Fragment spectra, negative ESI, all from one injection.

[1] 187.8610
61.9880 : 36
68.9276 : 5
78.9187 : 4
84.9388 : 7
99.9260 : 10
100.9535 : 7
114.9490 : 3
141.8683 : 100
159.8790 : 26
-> Reads as inorganic or metal-containing ion.

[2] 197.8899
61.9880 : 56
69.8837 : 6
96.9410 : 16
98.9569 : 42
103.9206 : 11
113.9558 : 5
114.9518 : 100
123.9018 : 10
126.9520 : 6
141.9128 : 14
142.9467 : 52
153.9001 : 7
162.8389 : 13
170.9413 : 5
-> Reads as inorganic or metal-containing ion.

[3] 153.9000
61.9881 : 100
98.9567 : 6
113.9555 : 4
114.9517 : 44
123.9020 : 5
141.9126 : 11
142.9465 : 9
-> Reads as inorganic or metal-containing ion.

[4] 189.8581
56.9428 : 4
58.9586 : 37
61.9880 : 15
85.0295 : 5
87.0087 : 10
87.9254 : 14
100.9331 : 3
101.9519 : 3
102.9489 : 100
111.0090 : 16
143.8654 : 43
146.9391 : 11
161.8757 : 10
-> Reads as inorganic or metal-containing ion.

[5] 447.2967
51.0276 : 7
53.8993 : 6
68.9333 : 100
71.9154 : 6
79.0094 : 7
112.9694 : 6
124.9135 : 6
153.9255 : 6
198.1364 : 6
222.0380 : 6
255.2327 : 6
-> Tentative composition C23H43O8-. Much of the strong signal is not assigned to this ion.

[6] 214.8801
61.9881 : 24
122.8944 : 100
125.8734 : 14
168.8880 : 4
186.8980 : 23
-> Reads as inorganic or metal-containing ion.

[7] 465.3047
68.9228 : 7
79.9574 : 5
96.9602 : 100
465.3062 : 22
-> Tentatively cholesterol sulfate, CC(C)CCCC(C)C1CCC2C3CC=C4CC(OS(=O)(=O)O)CCC4(C)C3CCC12C or a related isomer (C27H46O4S, [M-H]-). Class: Steroids and steroid derivatives.
Possible structures for C27H46O4S [M-H]- (probability): cholesterol sulfate, CC(C)CCCC(C)C1CCC2C3CC=C4CC(OS(=O)(=O)O)CCC4(C)C3CCC12C, p=0.47 | 5a-cholest-7-en-3b-ol sulfate, CC(C)CCCC(C)C1CCC2C3=CCC4CC(OS(=O)(=O)O)CCC4(C)C3CCC21C, p=0.09 | CC(C)CCCC(C)C1CCC2C3CC=C4C(OS(=O)(=O)O)CCCC4(C)C3CCC12C, p=0.03 | something else, p=0.41
Annotated peaks: 96.9602: HO4S- | 465.3062: precursor

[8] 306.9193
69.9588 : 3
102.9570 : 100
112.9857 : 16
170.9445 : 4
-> Reads as inorganic or metal-containing ion.

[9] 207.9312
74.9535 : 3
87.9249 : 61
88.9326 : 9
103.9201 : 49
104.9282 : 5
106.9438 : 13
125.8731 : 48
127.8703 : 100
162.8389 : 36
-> Reads as inorganic or metal-containing ion.

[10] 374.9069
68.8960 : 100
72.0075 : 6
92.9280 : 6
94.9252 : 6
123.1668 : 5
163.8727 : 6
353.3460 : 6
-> Reads as inorganic or metal-containing ion.

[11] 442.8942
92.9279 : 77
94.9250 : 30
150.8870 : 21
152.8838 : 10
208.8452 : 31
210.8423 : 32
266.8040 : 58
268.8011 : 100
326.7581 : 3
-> Reads as inorganic or metal-containing ion.

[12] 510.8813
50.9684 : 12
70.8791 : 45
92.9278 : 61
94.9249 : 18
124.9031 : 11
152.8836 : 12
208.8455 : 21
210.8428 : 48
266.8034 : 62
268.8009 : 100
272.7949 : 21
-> Reads as inorganic or metal-containing ion.

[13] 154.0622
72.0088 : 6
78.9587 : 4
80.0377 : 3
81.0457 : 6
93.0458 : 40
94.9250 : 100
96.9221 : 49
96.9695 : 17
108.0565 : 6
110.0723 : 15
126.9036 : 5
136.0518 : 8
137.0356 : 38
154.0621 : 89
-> Ion formula C6H8N3O2-; adduct and structure open.

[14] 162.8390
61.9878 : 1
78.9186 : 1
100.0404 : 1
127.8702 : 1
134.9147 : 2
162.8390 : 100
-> Reads as inorganic or metal-containing ion.

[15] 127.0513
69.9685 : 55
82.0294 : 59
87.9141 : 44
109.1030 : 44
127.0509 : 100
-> C5H7N2O2-; most likely C5H8N2O2 as [M-H]-. No structure assigned.
